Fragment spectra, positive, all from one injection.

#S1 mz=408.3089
81.0191|999 <CH5O4+>
81.0711|118
85.1018|202 <C6H13+>
89.0602|750
94.0269|426 <C3H5NNaO+>
95.0860|193 <C7H11+>
109.1016|192 <C8H13+>
133.0861|443
136.0749|120
143.0835|171
150.0911|163 <C9H12NO+>
164.1071|176 <C10H14NO+>
178.1204|173 <C9H17NNaO+>
192.1385|116 <C12H18NO+>
195.1226|233
206.1546|148 <C13H20NO+>
221.1783|219 <C14H23NO+•>
236.1621|197 <C12H23NNaO2+>
250.1776|854 <C13H25NNaO2+>
251.1848|117
266.1733|167 <C13H25NNaO3+>
391.3482|138
Which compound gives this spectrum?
Tentative composition C22H43NNaO4+. Estimated probability 0.67. Retention 346 s.

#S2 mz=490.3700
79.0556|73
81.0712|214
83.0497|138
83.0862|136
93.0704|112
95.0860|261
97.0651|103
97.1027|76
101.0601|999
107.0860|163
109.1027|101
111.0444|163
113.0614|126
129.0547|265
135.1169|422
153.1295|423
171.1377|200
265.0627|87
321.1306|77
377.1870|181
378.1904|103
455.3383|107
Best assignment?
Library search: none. No confident formula. By mass alone: 135.1169 C10H15+, 111.0444 C6H7O2+, 107.0860 C8H11+, 101.0601 C5H9O2+, 97.0651 C6H9O+, 95.0860 C7H11+, 93.0704 C7H9+, 83.0862 C6H11+, 83.0497 C5H7O+. Retention 347 s.

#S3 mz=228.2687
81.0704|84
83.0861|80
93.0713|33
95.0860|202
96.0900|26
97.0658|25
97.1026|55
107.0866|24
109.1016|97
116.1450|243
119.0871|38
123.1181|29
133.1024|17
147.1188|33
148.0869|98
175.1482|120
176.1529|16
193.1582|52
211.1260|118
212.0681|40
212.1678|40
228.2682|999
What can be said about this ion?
The ion is C15H34N+. Retention 351 s.

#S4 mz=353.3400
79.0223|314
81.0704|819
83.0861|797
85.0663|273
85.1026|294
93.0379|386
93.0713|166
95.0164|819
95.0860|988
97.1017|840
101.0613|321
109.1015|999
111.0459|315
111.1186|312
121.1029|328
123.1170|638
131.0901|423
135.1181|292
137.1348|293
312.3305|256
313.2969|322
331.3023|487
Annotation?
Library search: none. Ranked ion formulas (unconfirmed): C23H45O2+ 0.17. By mass alone: 123.1170 C9H15+, 109.1015 C8H13+, 97.1017 C7H13+, 95.0860 C7H11+, 83.0861 C6H11+, 81.0704 C6H9+. Retention 356 s.

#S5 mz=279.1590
81.0704|55 <C6H9+>
83.0859|27
95.0859|63 <C7H11+>
97.1013|23
109.1014|36
123.1168|20
149.0232|999 <C8H5O3+>
150.0265|104
167.0334|40 <C8H7O4+>
219.0564|62
Annotation?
[M+H]+ of C16H22O4; a weak lead is Dibutyl phthalate, CCCCOC(=O)c1ccccc1C(=O)OCCCC or something close to it. Estimated probability 0.65. Retention 358 s.
Structure candidates for C16H22O4 [M+H]+, most likely first: Dibutyl phthalate, CCCCOC(=O)c1ccccc1C(=O)OCCCC: 0.65; Diisobutyl phthalate, CC(C)COC(=O)c1ccccc1C(=O)OCC(C)C: 0.08; other: 0.27

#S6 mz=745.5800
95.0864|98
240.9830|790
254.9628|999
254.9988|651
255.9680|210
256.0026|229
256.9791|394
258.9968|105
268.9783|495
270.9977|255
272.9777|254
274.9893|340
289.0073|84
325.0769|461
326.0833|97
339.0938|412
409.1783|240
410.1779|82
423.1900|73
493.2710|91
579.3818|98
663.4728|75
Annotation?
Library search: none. No confident formula. By mass alone: 95.0864 C7H11+. Retention 360 s.

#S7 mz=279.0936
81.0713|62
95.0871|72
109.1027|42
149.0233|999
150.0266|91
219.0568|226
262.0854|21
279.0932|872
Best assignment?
Tentative composition C18H16OP+. The call may need more than this one scan. Much of the strong signal is not assigned to this ion. Retention 373 s.

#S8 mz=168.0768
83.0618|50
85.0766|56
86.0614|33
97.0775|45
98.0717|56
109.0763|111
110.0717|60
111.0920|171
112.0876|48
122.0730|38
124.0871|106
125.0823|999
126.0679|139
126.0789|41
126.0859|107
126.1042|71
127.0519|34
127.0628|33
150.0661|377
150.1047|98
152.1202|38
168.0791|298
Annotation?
The ion is C7H10N3O2+. Much of the strong signal is not assigned to this ion. Retention 375 s.

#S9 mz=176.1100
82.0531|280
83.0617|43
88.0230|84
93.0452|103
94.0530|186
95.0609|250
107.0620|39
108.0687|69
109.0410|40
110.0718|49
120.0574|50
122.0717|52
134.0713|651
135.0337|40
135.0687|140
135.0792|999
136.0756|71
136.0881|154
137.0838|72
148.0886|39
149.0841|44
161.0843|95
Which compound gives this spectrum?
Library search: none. No confident formula. Retention 377 s.

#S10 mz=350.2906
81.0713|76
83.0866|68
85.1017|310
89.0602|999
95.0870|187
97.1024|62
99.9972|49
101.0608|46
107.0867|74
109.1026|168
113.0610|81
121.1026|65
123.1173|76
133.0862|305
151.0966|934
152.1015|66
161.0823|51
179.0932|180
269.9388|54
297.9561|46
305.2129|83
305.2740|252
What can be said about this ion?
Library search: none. Ranked ion formulas (unconfirmed): C18H40NO5+ 0.61. The first would be C18H36O5 as [M+NH4]+. If C18H40NO5+: peaks explained: 151.0966 C6H15O4+, 123.1173 C9H15+, 113.0610 C6H9O2+, 107.0867 C8H11+, 101.0608 C5H9O2+, 97.1024 C7H13+, 85.1017 C6H13+, 83.0866 C6H11+. Retention 378 s.

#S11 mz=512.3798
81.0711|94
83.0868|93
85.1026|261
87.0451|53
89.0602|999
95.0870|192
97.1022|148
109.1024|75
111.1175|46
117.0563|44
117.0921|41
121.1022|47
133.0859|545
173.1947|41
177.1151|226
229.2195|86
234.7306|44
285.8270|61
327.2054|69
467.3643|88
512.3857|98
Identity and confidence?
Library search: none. Ranked ion formulas (unconfirmed): C25H54NO9+ 0.30. By mass alone: 97.1022 C7H13+, 89.0602 C4H9O2+, 87.0451 C4H7O2+. Commonly read as 89.0602 (polyethylene glycol unit), though other structures fit. Retention 379 s.

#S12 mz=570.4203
81.0712|56
85.1027|336
89.0602|999 <C4H9O2+>
97.1025|117
109.1018|70 <C8H13+>
133.0859|607 <C6H13O3+>
155.1810|61
177.1142|118
371.2328|83
399.8646|70
480.9724|68
491.8268|92
525.0832|63
570.4216|157 <precursor>
What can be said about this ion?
Tentative composition C28H60NO10+. The call may need more than this one scan. Estimated probability 0.66. Retention 386 s.
Structure candidates for C28H56O10 [M+NH4]+, most likely first: CCCCCCCCCCCC(=O)OCCOCCOCCOCCOCCOCCOCCOCCO: 0.43; other: 0.57

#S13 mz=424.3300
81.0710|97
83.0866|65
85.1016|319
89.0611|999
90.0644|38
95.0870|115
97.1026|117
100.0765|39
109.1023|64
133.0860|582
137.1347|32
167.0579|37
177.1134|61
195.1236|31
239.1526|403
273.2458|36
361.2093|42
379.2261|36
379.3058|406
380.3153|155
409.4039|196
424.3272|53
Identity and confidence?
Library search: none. No confident formula. By mass alone: 109.1023 C8H13+, 85.1016 C6H13+. Retention 389 s.

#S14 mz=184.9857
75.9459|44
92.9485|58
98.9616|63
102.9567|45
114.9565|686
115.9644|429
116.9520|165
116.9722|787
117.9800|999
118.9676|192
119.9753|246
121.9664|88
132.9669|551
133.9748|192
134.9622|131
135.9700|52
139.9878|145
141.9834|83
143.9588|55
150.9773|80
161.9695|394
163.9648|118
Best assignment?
Reads as inorganic or metal-containing ion. Estimated probability 0.80. Retention 397 s.

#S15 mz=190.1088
80.0501|107 <C5H6N+>
107.0606|246 <C6H7N2+>
108.0562|175 <C5H6N3+>
108.9058|140
109.0763|145 <C6H9N2+>
110.0717|185 <C5H8N3+>
111.0806|94
122.0729|130
123.9725|81
124.0870|148 <C6H10N3+>
125.0712|81
148.0888|377
149.0233|80
149.0820|999 <C7H9N4+>
149.9306|106
150.0912|175 <C7H10N4+•>
150.1044|146
151.0996|144
163.0998|124
167.0069|92
173.0821|150 <C9H9N4+>
190.1097|439 <precursor>
Annotation?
Tentative composition C9H12N5+. The call may need more than this one scan. Estimated probability 0.82. Retention 397 s.

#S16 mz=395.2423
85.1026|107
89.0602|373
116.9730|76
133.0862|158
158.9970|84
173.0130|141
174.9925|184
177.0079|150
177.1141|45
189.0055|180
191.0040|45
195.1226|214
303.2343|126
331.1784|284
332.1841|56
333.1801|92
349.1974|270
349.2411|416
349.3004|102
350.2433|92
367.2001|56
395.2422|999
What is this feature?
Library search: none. No confident formula. By mass alone: 133.0862 C6H13O3+, 89.0602 C4H9O2+. Commonly read as 133.0862 (polyethylene glycol unit), 89.0602 (polyethylene glycol unit), though other structures fit. Retention 401 s.

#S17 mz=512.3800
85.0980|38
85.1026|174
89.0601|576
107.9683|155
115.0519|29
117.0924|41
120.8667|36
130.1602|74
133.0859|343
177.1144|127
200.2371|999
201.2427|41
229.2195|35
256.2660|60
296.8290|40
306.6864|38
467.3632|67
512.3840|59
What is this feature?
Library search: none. Ranked ion formulas (unconfirmed): C25H54NO9+ 0.23. By mass alone: 89.0601 C4H9O2+. Commonly read as 89.0601 (polyethylene glycol unit), though other structures fit. Retention 408 s.

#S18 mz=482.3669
81.0709|45 <C6H9+>
85.1018|235 <C6H13+>
89.0602|999 <C4H9O2+>
97.1023|44 <C7H13+>
99.1177|38
101.0613|36
107.9684|38
117.0922|35
120.9439|34
133.0859|478 <C6H13O3+>
155.1814|42
177.1143|139 <C11H15NO+•>
243.2350|100
261.8198|43
283.1803|206
283.8873|35
293.2259|34
437.3486|260 <C23H49O7+>
438.3558|46
439.8549|36
441.3050|69
477.4326|38
Annotation?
C24H52NO8+; most likely C24H48O8 as [M+NH4]+. No structure assigned. Estimated probability 0.84. Retention 409 s.

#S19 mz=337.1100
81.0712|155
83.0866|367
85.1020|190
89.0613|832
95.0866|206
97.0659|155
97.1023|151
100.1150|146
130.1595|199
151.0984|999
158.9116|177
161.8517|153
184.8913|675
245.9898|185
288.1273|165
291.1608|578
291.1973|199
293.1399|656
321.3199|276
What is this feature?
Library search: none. No confident formula. By mass alone: 130.1595 C8H20N+, 95.0866 C7H11+, 85.1020 C6H13+. Retention 414 s.

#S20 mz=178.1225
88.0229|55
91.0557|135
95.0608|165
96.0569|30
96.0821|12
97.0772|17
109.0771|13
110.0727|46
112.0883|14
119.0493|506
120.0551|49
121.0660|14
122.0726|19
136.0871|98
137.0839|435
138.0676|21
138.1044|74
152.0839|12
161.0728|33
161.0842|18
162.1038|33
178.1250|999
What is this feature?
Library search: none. No confident formula. Losses from the precursor: C3H9N to 119.0493. By mass alone: 136.0871 C7H10N3+. Retention 414 s.

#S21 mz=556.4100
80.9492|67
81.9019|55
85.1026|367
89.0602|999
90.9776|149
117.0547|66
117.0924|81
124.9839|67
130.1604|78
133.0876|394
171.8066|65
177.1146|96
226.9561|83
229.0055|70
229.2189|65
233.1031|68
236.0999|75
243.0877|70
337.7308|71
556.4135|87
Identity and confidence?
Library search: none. No confident formula. By mass alone: 117.0547 C5H9O3+, 89.0602 C4H9O2+. Commonly read as 89.0602 (polyethylene glycol unit), though other structures fit. Retention 420 s.

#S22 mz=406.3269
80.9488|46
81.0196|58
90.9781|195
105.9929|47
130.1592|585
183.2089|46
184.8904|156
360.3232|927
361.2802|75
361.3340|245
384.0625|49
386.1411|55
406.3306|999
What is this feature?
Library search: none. Ranked ion formulas (unconfirmed): C20H44N3O5+ 0.38. Losses from the precursor: CH2O2 to 360.3232. By mass alone: 130.1592 C8H20N+. Retention 422 s.

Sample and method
Acquired on: Q Exactive
Run type: blank
Project: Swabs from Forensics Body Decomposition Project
